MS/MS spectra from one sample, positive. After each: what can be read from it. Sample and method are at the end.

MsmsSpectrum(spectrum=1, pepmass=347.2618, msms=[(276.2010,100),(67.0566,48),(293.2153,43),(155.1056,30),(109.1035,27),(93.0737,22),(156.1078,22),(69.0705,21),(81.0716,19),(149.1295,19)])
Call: Fragments with one fitting formula: 69.0705 C5H9+. Formula: undetermined. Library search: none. It comes off at 19.3 min.

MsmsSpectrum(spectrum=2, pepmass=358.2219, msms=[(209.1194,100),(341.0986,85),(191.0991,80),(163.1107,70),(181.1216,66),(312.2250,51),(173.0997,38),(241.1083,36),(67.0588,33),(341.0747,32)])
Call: Best ion formula, uncertain: C18H32NO6+. Much of the strong signal is not assigned to this ion. It comes off at 19.0 min.

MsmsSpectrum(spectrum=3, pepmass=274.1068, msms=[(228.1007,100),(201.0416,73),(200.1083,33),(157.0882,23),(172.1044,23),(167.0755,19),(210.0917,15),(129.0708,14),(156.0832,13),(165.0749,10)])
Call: C15H16NO4+; most likely C15H15NO4 as [M+H]+. No structure assigned. It comes off at 18.6 min.
Chance of each structure for C15H15NO4 [M+H]+: 3-[1-(carboxymethyl)-5-phenyl-2-pyrrolyl]propanoic acid, O=C(O)CCc1ccc(-c2ccccc2)n1CC(=O)O: 0.10; not listed: 0.90
Peaks: 228.1007: C14H14NO2+ loss of CH2O2; 210.0917: C14H12NO+ loss of CH2O2 + H2O; 201.0416: C11H7NO3+•; 200.1083: C13H14NO+ loss of C2H2O3; 157.0882: C11H11N+•; 129.0708: C10H9+ loss of C5H7NO4

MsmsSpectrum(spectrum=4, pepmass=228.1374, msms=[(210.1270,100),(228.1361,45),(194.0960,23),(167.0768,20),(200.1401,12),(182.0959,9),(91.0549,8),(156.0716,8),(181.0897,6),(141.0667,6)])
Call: C15H18NO+; most likely C15H17NO as [M+H]+. No structure assigned. It comes off at 18.6 min.
Peaks: 228.1361: C15H18NO+ (precursor); 210.1270: C15H16N+ loss of H2O; 194.0960: C14H12N+ loss of CH6O; 182.0959: C13H12N+ loss of C2H6O; 91.0549: C7H7+ loss of C8H11NO

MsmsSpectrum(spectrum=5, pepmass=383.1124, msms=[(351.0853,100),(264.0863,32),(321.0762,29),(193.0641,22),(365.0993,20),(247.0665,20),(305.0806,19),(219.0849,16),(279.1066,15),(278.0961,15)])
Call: Best ion formula, uncertain: C21H19O7+. It comes off at 18.7 min.
Peaks: 351.0853: C20H15O6+ loss of CH4O; 321.0762: C19H13O5+ loss of C2H6O2; 305.0806: C19H13O4+ loss of C2H6O3; 193.0641: C14H9O+ loss of C7H10O6

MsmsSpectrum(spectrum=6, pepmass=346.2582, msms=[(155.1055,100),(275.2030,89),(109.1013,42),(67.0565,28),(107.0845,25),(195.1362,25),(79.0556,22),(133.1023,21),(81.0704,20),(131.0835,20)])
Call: The ion is C18H36NO5+. A better scan would help confirm this. It comes off at 19.1 min.

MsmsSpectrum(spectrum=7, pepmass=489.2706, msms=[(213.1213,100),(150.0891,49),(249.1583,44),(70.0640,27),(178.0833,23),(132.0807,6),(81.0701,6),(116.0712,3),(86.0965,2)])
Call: Fragments with one fitting formula: 132.0807 C9H10N+, 81.0701 C6H9+, 70.0640 C4H8N+. Formula: undetermined. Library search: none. It comes off at 19.0 min.

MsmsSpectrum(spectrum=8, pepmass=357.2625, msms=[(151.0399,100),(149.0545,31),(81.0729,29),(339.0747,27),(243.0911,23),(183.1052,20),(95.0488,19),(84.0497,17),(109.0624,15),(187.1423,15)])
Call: The ion is C20H37O5+. Much of the strong signal is not assigned to this ion. It comes off at 18.7 min.

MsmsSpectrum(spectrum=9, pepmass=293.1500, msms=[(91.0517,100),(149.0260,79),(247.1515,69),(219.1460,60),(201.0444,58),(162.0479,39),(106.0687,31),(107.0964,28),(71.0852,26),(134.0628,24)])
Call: Fragments with one fitting formula: 71.0852 C5H11+. Formula: undetermined. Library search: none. It comes off at 18.7 min.

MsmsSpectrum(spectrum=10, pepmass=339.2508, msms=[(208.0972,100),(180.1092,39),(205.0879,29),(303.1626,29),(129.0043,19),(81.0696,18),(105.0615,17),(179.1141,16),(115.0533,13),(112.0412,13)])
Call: Fragments with one fitting formula: 81.0696 C6H9+. Formula: undetermined. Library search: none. It comes off at 18.8 min.

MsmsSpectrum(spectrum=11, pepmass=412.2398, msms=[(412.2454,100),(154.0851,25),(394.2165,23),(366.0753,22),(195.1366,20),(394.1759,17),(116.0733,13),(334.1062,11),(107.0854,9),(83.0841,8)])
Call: Fragments with one fitting formula: 107.0854 C8H11+. Formula: undetermined. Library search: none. It comes off at 18.9 min.

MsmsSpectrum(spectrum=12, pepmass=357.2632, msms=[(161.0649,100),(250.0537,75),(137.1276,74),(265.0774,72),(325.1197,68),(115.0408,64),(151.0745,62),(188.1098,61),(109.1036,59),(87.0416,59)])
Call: Best ion formula, uncertain: C20H37O5+. Much of the strong signal is not assigned to this ion. It comes off at 19.3 min.

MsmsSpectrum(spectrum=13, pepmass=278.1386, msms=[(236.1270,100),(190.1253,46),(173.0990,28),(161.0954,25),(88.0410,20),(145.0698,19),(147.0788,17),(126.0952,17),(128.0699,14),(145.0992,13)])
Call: C15H20NO4+; most likely C15H19NO4 as [M+H]+. No structure assigned. It comes off at 18.6 min.

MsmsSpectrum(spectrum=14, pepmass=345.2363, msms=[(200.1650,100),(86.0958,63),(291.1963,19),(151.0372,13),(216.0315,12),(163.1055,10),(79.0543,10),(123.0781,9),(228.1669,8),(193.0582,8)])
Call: Fragments with one fitting formula: 86.0958 C5H12N+, 79.0543 C6H7+. Candidate ion formulas, none certain: C17H33N2O5+, score 0.14. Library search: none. It comes off at 18.8 min.

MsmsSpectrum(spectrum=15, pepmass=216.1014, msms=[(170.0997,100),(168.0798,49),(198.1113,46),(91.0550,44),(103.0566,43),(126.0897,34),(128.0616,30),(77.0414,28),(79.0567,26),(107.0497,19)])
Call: Best ion formula, uncertain: C13H14NO2+. It comes off at 19.2 min.

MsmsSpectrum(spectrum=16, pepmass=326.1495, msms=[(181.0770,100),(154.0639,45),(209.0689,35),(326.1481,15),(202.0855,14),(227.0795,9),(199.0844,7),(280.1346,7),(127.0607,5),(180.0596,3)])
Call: Best ion formula, uncertain: C18H20N3O3+. The call may need more than this one scan. It comes off at 19.1 min.
Chance of each structure for C18H19N3O3 [M+H]+: CC(C)CC(NC(=O)c1cc2c(cn1)[nH]c1ccccc12)C(=O)O: 0.32; CCC(C)C(NC(=O)c1cc2c(cn1)[nH]c1ccccc12)C(=O)O: 0.04; not listed: 0.64
Peaks: 326.1481: C18H20N3O3+ (precursor); 202.0855: C12H12NO2+ loss of C6H8N2O; 181.0770: C12H9N2+ loss of C6H11NO3

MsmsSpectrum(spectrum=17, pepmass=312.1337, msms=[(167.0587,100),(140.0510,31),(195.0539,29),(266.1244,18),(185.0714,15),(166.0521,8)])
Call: [M+H]+ of C17H17N3O3; a weak lead is CC(C)C(NC(=O)c1cc2c(cn1)[nH]c1ccccc12)C(=O)O or something close to it. It comes off at 19.0 min.
Chance of each structure for C17H17N3O3 [M+H]+: CC(C)C(NC(=O)c1cc2c(cn1)[nH]c1ccccc12)C(=O)O: 0.45; not listed: 0.55
Peaks: 185.0714: C11H9N2O+ loss of C6H9NO2; 167.0587: C8H9NO3+•

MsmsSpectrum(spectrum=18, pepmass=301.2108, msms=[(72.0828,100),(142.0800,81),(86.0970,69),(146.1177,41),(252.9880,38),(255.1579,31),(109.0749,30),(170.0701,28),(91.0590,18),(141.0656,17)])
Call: Fragments with one fitting formula: 141.0656 C6H9N2O2+, 86.0970 C5H12N+. Formula: undetermined. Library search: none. It comes off at 18.6 min.

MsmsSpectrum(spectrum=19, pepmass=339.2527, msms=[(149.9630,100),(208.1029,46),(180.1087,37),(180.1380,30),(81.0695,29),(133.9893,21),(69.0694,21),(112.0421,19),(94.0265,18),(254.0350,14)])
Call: Best ion formula, uncertain: C20H35O4+. Another ion of the same compound would help confirm this. Much of the strong signal is not assigned to this ion. It comes off at 19.3 min.

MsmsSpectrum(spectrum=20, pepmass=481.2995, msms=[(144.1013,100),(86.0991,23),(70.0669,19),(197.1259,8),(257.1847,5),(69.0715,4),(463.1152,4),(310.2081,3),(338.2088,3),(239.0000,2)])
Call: Best ion formula, uncertain: C24H41N4O6+. It comes off at 18.8 min.
Peaks: 257.1847: C13H25N2O3+; 197.1259: C5H17N4O4+; 144.1013: C7H14NO2+

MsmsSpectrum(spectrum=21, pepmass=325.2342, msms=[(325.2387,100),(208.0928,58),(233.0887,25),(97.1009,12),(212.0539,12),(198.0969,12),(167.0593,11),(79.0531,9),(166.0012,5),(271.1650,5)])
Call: Fragments with one fitting formula: 97.1009 C7H13+. Formula: undetermined. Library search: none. It comes off at 18.6 min.

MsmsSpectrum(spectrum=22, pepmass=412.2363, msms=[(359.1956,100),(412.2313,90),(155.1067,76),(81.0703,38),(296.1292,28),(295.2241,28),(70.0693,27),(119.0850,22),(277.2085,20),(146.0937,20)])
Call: Fragments with one fitting formula: 119.0850 C9H11+, 81.0703 C6H9+. Formula: undetermined. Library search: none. It comes off at 19.3 min.

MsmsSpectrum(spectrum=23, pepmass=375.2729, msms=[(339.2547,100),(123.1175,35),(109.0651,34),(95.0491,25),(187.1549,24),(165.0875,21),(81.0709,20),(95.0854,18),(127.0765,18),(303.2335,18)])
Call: Best ion formula, uncertain: C20H39O6+. It comes off at 18.7 min.
Peaks: 339.2547: C20H35O4+ loss of 2 H2O; 303.2335: C20H31O2+ loss of H8O4; 127.0765: C7H11O2+; 123.1175: C9H15+; 109.0651: C7H9O+; 95.0854: C7H11+; 95.0491: C6H7O+; 81.0709: C6H9+

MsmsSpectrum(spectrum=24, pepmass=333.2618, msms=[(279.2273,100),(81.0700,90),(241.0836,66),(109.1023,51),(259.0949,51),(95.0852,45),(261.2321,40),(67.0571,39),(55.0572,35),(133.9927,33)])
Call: Fragments with one fitting formula: 109.1023 C8H13+, 95.0852 C7H11+, 81.0700 C6H9+. Formula: undetermined. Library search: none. It comes off at 19.3 min.

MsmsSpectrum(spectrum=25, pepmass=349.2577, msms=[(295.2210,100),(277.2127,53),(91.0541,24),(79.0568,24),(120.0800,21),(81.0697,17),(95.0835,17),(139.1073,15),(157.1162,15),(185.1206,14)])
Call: Fragments with one fitting formula: 91.0541 C7H7+, 81.0697 C6H9+. Formula: undetermined. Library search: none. It comes off at 18.6 min.

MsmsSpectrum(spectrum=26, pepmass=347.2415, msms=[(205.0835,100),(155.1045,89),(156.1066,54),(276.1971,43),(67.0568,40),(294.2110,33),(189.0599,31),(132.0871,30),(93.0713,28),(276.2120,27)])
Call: Formula: undetermined. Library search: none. It comes off at 19.1 min.

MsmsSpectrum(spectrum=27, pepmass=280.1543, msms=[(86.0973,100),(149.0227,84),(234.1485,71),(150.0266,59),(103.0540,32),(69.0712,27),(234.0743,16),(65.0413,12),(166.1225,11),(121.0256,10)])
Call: Best ion formula, uncertain: C15H22NO4+. Likely class: Carboxylic acids and derivatives. It comes off at 19.2 min.
Peaks: 234.1485: C14H20NO2+ loss of CH2O2; 166.1225: C10H16NO+ loss of C5H6O3; 149.0227: C8H5O3+ loss of C7H17NO; 103.0540: C8H7+ loss of C7H15NO4; 86.0973: C5H12N+ loss of C10H10O4

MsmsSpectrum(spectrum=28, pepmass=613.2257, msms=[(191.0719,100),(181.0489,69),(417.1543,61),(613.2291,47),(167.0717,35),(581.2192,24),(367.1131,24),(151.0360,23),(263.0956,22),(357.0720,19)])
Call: Best ion formula, uncertain: C32H37O12+. It comes off at 18.9 min.

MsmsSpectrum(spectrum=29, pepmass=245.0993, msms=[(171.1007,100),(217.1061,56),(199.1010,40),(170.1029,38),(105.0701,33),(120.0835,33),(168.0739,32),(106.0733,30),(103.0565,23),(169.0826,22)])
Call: Best ion formula, uncertain: C14H14NO3+. The selected precursor is its M+1 isotope peak. It comes off at 19.2 min.

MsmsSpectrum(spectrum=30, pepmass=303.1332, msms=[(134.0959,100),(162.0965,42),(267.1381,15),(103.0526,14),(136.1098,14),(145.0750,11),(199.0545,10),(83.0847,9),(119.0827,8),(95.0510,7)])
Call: Best ion formula, uncertain: C16H19N2O4+. It comes off at 18.7 min.
Chance of each structure for C16H18N2O4 [M+H]+: Cc1noc(C)c1C(=O)OC(C(=O)N(C)C)c1ccccc1: 0.17; not listed: 0.83
Peaks: 134.0959: C9H12N+ loss of C7H7NO4; 119.0827: C4H11N2O2+ loss of C12H8O2; 83.0847: C6H11+

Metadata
Source given for the study: vinegar
Instrument: Agilent 5977B,  TripleTOF5600
Material: commercial vinegar
Project: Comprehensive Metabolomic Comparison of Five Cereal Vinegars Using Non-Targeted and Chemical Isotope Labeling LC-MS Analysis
